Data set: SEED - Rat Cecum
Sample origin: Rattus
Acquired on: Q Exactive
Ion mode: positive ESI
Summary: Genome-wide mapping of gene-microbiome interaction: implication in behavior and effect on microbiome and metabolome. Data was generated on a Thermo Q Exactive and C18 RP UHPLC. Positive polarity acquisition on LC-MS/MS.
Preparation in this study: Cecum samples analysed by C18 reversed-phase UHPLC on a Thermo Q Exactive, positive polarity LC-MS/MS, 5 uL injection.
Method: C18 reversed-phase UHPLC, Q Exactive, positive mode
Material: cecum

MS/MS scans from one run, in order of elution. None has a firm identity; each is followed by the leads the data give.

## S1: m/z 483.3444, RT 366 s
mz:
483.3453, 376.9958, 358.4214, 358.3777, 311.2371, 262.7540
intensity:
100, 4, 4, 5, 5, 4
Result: Ion formula probably C29H48NaO4+.

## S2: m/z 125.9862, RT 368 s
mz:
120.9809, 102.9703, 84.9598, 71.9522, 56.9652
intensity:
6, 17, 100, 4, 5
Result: Reads as calcium adduct ion (CaC3H4NO2+).

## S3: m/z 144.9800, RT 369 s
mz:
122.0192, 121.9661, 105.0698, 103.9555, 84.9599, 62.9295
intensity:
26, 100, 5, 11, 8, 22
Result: Likely inorganic or metal-containing ion.

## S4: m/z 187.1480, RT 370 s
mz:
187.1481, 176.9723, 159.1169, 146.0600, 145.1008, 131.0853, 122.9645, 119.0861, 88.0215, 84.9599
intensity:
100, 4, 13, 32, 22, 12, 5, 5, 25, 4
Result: Ion formula C14H19+; adduct and structure open. This scan alone may not settle the call.

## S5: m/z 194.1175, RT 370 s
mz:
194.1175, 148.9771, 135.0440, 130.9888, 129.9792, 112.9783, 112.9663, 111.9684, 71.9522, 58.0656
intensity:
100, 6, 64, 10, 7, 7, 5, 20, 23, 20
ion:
precursor, -, C8H7O2+ (C3H9N lost), -, -, -, -, -, -, C3H8N+
Result: Ion C11H16NO2+, likely [M]+ of C11H16NO2; structure open.
Candidates for C11H16NO2 [M]+, with the chance of each: (4-carboxyphenyl)methyl-trimethylazanium, C[N+](C)(C)Cc1ccc(C(=O)O)cc1 0.48 | (3-carboxyphenyl)methyl-trimethylazanium, C[N+](C)(C)Cc1cccc(C(=O)O)c1 0.03 | none of these 0.49

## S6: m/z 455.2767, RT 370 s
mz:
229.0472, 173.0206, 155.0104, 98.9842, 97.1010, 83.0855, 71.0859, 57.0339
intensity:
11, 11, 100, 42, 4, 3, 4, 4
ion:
C6H14O7P+, C3H10O6P+, C3H8O5P+, H4O4P+, C7H13+, -, C5H11+, -
Result: Tentatively the lipid LPG O-15:1 (C21H43O8P, [M+H]+).

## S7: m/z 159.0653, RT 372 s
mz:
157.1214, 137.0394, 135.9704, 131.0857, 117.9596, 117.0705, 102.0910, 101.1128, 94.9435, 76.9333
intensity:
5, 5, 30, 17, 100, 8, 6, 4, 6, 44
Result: Likely inorganic or metal-containing ion.

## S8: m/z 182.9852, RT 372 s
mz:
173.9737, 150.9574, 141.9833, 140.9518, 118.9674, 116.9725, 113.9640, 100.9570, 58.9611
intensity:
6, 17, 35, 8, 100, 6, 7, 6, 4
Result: Likely inorganic or metal-containing ion.

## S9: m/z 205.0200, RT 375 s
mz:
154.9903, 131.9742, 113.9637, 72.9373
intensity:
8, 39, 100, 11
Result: Likely inorganic or metal-containing ion.

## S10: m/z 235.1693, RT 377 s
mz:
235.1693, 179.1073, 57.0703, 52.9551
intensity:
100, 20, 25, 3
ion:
precursor, C11H15O2+ (C4H8 lost), C4H9+, -
Result: [M+H]+ of C15H22O2; a weak lead is 3,5-Ditert-butyl-4-hydroxybenzaldehyde, CC(C)(C)c1cc(C=O)cc(C(C)(C)C)c1O or something close to it.
Candidates for C15H22O2 [M+H]+, with the chance of each: 3,5-Ditert-butyl-4-hydroxybenzaldehyde, CC(C)(C)c1cc(C=O)cc(C(C)(C)C)c1O 0.44 | 3,5-Di-tert-butylsalicylaldehyde, CC(C)(C)c1cc(C=O)c(O)c(C(C)(C)C)c1 0.13 | none of these 0.43

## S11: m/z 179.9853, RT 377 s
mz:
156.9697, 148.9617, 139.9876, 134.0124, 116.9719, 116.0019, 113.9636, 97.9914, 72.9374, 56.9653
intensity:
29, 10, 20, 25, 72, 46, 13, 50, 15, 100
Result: Likely inorganic or metal-containing ion.

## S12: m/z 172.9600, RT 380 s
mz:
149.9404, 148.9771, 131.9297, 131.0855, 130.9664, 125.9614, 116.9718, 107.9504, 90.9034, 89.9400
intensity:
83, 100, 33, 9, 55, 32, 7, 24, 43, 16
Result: Likely inorganic or metal-containing ion.

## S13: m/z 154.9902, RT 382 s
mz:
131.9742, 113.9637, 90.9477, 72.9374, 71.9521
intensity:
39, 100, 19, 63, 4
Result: Likely inorganic or metal-containing ion.

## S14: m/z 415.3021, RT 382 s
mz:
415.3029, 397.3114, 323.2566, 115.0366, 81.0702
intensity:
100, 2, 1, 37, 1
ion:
precursor, -, -, C3H8NaO3+, -
Result: Ion formula probably C21H44NaO6+. This scan alone may not settle the call.

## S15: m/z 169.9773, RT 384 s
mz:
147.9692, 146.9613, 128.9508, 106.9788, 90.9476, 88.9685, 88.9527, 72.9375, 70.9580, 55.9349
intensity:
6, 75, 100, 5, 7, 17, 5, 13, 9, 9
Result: Likely inorganic or metal-containing ion.
